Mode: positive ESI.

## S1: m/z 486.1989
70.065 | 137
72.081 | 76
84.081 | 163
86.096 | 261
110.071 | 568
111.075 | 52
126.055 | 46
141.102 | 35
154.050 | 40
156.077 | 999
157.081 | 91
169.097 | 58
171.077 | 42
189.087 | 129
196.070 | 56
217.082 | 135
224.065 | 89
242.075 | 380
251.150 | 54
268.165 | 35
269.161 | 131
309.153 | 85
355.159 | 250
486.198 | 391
Tentative composition C18H33N5NaO7S+. Another ion of the same compound would help confirm this. Retention time: 110 s.
Peak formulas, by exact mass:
m/z 70.065 C4H8N+
m/z 72.081 C4H10N+
m/z 84.081 C5H10N+
m/z 86.096 C5H12N+
m/z 110.071 C5H8N3+
m/z 126.055 C6H8NO2+
m/z 156.077 C6H10N3O2+
m/z 169.097 C8H13N2O2+
m/z 171.077 C7H11N2O3+
m/z 189.087 C7H13N2O4+
m/z 196.070 C6H11N3NaO3+
m/z 217.082 C8H13N2O5+
m/z 224.065 C7H11N3NaO4+
m/z 251.150 C12H19N4O2+
m/z 269.161 C12H21N4O3+
m/z 355.159 C13H24N4NaO6+
m/z 486.198 precursor

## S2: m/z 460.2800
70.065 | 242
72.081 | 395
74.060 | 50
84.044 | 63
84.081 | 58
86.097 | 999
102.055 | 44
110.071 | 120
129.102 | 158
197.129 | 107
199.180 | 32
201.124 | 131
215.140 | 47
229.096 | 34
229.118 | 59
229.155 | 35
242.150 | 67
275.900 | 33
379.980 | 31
Ranked ion formulas (unconfirmed): C25H38N3O5+ 0.57. If right, neutral C25H37N3O5, [M+H]+. If C25H38N3O5+: fragments: 242.150 C11H20N3O3+, 229.118 C10H17N2O4+, 215.140 C10H19N2O3+, 201.124 C9H17N2O3+, 197.129 C10H17N2O2+, 110.071 C5H8N3+, 102.055 C4H8NO2+, 86.097 C5H12N+, 84.081 C5H10N+, 84.044 C4H6NO+, 74.060 C3H8NO+, 72.081 C4H10N+, 70.065 C4H8N+. Retention time: 110 s.

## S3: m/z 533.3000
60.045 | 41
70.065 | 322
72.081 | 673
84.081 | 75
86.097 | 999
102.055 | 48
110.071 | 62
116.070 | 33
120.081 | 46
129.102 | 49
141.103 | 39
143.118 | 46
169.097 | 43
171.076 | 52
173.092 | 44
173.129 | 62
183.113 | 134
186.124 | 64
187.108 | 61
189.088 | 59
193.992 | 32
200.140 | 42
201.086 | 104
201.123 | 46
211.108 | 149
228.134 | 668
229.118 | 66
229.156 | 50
Low-mass fragments fit 173.129 C8H17N2O2+, 171.076 C7H11N2O3+, 110.071 C5H8N3+, 86.097 C5H12N+, 84.081 C5H10N+, 72.081 C4H10N+, 70.065 C4H8N+. Retention time: 112 s.

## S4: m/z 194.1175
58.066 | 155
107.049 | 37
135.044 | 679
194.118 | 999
Tentatively (4-carboxyphenyl)methyl-trimethylazanium, C[N+](C)(C)Cc1ccc(C(=O)O)cc1 (C11H16NO2, [M]+). Retention time: 113 s.
Structure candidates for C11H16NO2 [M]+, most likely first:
(4-carboxyphenyl)methyl-trimethylazanium, C[N+](C)(C)Cc1ccc(C(=O)O)cc1: 0.58
(3-carboxyphenyl)methyl-trimethylazanium, C[N+](C)(C)Cc1cccc(C(=O)O)c1: 0.06
not listed: 0.36
Peak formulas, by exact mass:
m/z 58.066 C3H8N+
m/z 107.049 C7H7O+ (loss of C4H9NO)
m/z 135.044 C8H7O2+ (loss of C3H9N)
m/z 194.118 precursor

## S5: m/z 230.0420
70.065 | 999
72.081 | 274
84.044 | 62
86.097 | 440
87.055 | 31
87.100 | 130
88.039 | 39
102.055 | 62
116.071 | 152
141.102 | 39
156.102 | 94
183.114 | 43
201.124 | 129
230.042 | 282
Tentative composition C10H9NNaO4+. Another ion of the same compound would help confirm this. Retention time: 114 s.

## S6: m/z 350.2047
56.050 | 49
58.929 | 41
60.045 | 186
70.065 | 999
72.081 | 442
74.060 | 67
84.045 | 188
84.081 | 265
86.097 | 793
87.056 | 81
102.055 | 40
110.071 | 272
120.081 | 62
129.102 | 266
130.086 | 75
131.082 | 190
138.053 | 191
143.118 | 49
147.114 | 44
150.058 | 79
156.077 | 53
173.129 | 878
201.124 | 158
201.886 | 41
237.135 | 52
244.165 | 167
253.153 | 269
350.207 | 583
Ion C16H29N3NaO4+, likely [M+Na]+ of C16H29N3O4; structure open. Retention time: 114 s.
Peak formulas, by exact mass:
m/z 56.050 C3H6N+
m/z 60.045 C2H6NO+
m/z 70.065 C4H8N+
m/z 72.081 C4H10N+
m/z 74.060 C3H8NO+
m/z 84.045 C4H6NO+
m/z 84.081 C5H10N+
m/z 86.097 C5H12N+
m/z 87.056 C3H7N2O+
m/z 102.055 C4H8NO2+
m/z 110.071 C5H8N3+
m/z 120.081 C8H10N+
m/z 130.086 C6H12NO2+
m/z 131.082 C5H11N2O2+
m/z 138.053 C5H9NNaO2+
m/z 143.118 C7H15N2O+
m/z 156.077 C6H10N3O2+
m/z 173.129 C8H17N2O2+
m/z 201.124 C9H17N2O3+
m/z 244.165 C11H22N3O3+
m/z 253.153 C11H22N2NaO3+ (loss of C5H7NO)
m/z 350.207 precursor

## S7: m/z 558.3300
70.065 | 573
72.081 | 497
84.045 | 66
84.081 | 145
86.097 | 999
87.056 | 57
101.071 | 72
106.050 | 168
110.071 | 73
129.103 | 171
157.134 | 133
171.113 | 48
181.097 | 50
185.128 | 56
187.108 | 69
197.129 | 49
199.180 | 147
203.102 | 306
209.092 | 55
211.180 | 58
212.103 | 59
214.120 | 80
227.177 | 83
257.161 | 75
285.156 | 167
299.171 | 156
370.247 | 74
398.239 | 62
Low-mass fragments fit 157.134 C8H17N2O+, 110.071 C5H8N3+, 106.050 C3H8NO3+, 101.071 C4H9N2O+, 87.056 C3H7N2O+, 86.097 C5H12N+, 84.081 C5H10N+, 84.045 C4H6NO+, 72.081 C4H10N+, 70.065 C4H8N+. Retention time: 115 s.

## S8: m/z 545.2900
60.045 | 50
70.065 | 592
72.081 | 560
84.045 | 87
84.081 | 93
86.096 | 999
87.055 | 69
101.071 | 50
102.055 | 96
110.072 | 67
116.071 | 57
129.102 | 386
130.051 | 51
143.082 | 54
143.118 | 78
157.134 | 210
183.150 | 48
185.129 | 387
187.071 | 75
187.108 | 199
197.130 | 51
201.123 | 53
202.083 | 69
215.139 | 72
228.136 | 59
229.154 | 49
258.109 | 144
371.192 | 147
Ion C23H41N6O9+, likely [M+H]+ of C23H40N6O9; structure open. This scan alone may not settle the call. Retention time: 116 s.
Peak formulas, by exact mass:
m/z 60.045 C2H6NO+
m/z 70.065 C4H8N+
m/z 72.081 C4H10N+
m/z 84.045 C4H6NO+
m/z 84.081 C5H10N+
m/z 86.096 C5H12N+
m/z 87.055 C3H7N2O+
m/z 101.071 C4H9N2O+
m/z 102.055 C4H8NO2+
m/z 110.072 C5H8N3+
m/z 116.071 C5H10NO2+
m/z 130.051 C5H8NO3+
m/z 143.082 C6H11N2O2+
m/z 143.118 C7H15N2O+
m/z 157.134 C8H17N2O+
m/z 185.129 C9H17N2O2+
m/z 187.071 C7H11N2O4+
m/z 187.108 C8H15N2O3+
m/z 201.123 C9H17N2O3+
m/z 202.083 C7H12N3O4+
m/z 215.139 C10H19N2O3+
m/z 229.154 C11H21N2O3+
m/z 258.109 C10H16N3O5+
m/z 371.192 C16H27N4O6+

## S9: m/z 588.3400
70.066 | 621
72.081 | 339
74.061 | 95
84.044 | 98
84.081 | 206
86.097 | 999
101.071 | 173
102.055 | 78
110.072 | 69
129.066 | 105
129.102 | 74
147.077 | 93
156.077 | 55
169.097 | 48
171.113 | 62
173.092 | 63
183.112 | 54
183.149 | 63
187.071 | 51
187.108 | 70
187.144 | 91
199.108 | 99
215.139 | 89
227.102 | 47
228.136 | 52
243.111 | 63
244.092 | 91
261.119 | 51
Low-mass fragments fit 173.092 C7H13N2O3+, 171.113 C8H15N2O2+, 156.077 C6H10N3O2+, 147.077 C5H11N2O3+, 129.066 C5H9N2O2+, 110.072 C5H8N3+, 102.055 C4H8NO2+, 101.071 C4H9N2O+, 86.097 C5H12N+, 84.081 C5H10N+, 84.044 C4H6NO+, 74.061 C3H8NO+, 72.081 C4H10N+, 70.066 C4H8N+. Retention time: 116 s.

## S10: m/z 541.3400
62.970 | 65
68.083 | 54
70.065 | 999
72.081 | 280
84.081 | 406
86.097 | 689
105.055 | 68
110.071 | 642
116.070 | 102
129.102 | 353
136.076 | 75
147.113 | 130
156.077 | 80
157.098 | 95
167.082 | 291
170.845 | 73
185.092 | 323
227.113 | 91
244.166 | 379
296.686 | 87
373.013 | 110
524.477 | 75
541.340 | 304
Low-mass fragments fit 167.082 C8H11N2O2+, 156.077 C6H10N3O2+, 147.113 C6H15N2O2+, 136.076 C8H10NO+, 116.070 C5H10NO2+, 110.071 C5H8N3+, 86.097 C5H12N+, 84.081 C5H10N+, 72.081 C4H10N+, 70.065 C4H8N+. Retention time: 117 s.

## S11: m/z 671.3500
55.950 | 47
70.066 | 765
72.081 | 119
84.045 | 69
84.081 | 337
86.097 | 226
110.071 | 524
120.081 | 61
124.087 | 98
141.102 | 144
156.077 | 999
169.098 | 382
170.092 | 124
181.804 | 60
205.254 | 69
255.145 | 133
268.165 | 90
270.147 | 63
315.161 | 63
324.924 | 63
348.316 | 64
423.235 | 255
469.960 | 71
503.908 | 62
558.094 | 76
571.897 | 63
Ion C32H47N8O8+, likely [M+H]+ of C32H46N8O8; structure open. Retention time: 118 s.
Structure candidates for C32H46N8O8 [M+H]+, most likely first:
CC(NC(=O)C1CCCN1C(=O)C(Cc1ccccc1)NC(=O)C(N)C(C)O)C(=O)NC(C(=O)NC(Cc1cnc[nH]1)C(=O)O)C(C)C (in silico): 0.11
CC(NC(=O)C1CCCN1C(=O)C(NC(=O)C(N)Cc1ccccc1)C(C)O)C(=O)NC(C(=O)NC(Cc1cnc[nH]1)C(=O)O)C(C)C (in silico): 0.04
not listed: 0.85
Peak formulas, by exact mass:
m/z 70.066 C4H8N+
m/z 72.081 C4H10N+
m/z 84.045 C4H6NO+
m/z 84.081 C5H10N+
m/z 86.097 C5H12N+
m/z 110.071 C5H8N3+
m/z 120.081 C8H10N+
m/z 124.087 C6H10N3+
m/z 141.102 C7H13N2O+
m/z 156.077 C6H10N3O2+
m/z 169.098 C8H13N2O2+
m/z 170.092 C7H12N3O2+
m/z 423.235 C19H31N6O5+

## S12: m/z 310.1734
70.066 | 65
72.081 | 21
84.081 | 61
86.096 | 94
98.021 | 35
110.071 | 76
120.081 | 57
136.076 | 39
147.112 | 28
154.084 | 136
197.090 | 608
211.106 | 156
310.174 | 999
Ion C13H25N3NaO4+, likely [M+Na]+ of C13H25N3O4; structure open. Retention time: 118 s.
Structure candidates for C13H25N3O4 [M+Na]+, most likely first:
Ile-Gly-Val, CCC(C)C(N)C(=O)NCC(=O)NC(C(=O)O)C(C)C: 0.13
not listed: 0.87
Peak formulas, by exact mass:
m/z 70.066 C4H8N+
m/z 84.081 C5H10N+
m/z 86.096 C5H12N+
m/z 98.021 C2H5NNaO2+
m/z 110.071 C5H8N3+
m/z 120.081 C8H10N+
m/z 136.076 C8H10NO+
m/z 154.084 C6H13NNaO2+
m/z 197.090 C7H14N2NaO3+
m/z 211.106 C8H16N2NaO3+ (loss of C5H9NO)
m/z 310.174 precursor

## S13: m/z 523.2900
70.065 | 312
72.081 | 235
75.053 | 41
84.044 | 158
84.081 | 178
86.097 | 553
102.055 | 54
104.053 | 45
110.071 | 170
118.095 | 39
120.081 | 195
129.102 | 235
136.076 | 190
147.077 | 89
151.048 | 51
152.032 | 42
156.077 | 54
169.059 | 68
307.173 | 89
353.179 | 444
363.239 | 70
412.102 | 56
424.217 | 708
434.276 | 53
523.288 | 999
Low-mass fragments fit 147.077 C5H11N2O3+, 136.076 C8H10NO+, 120.081 C8H10N+, 110.071 C5H8N3+, 102.055 C4H8NO2+, 86.097 C5H12N+, 84.081 C5H10N+, 84.044 C4H6NO+, 72.081 C4H10N+, 70.065 C4H8N+. Retention time: 118 s.

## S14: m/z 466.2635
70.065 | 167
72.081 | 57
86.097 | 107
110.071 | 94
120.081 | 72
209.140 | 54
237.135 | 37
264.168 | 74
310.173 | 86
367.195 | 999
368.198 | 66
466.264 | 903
Ion C20H37N5NaO6+, likely [M+Na]+ of C20H37N5O6; structure open. Retention time: 118 s.
Peak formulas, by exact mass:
m/z 70.065 C4H8N+
m/z 72.081 C4H10N+
m/z 86.097 C5H12N+
m/z 110.071 C5H8N3+
m/z 120.081 C8H10N+
m/z 209.140 C10H17N4O+
m/z 264.168 C12H23N3NaO2+
m/z 367.195 C15H28N4NaO5+ (loss of C5H9NO)
m/z 466.264 precursor

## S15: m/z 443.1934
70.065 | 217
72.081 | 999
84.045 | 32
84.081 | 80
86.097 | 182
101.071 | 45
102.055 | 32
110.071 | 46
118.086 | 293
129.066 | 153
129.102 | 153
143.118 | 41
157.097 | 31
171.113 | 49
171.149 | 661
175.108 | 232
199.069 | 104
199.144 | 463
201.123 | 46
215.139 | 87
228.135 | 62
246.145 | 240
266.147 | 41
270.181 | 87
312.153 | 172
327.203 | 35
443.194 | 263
Tentative composition C17H32N4NaO6S+. Another ion of the same compound would help confirm this. Retention time: 119 s.
Peak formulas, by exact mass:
m/z 70.065 C4H8N+
m/z 72.081 C4H10N+
m/z 84.081 C5H10N+
m/z 86.097 C5H12N+
m/z 101.071 C4H9N2O+
m/z 110.071 C5H8N3+
m/z 118.086 C5H12NO2+
m/z 129.066 C5H9N2O2+
m/z 143.118 C7H15N2O+
m/z 171.113 C8H15N2O2+
m/z 171.149 C9H19N2O+
m/z 175.108 C7H15N2O3+
m/z 199.069 C6H12N2NaO4+
m/z 199.144 C10H19N2O2+
m/z 201.123 C9H17N2O3+
m/z 215.139 C10H19N2O3+
m/z 246.145 C10H20N3O4+
m/z 266.147 C11H21N3NaO3+
m/z 270.181 C13H24N3O3+
m/z 312.153 C12H23N3NaO5+
m/z 443.194 precursor

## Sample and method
Sample origin: Mus musculus
MS platform: Q Exactive
Study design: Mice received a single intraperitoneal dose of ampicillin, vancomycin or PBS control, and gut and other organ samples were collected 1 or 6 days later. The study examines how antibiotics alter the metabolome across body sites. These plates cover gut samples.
Extract: methanol-water (1:1)
Method: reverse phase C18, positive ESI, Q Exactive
Study: ABX 3D Mouse Plates 1-16
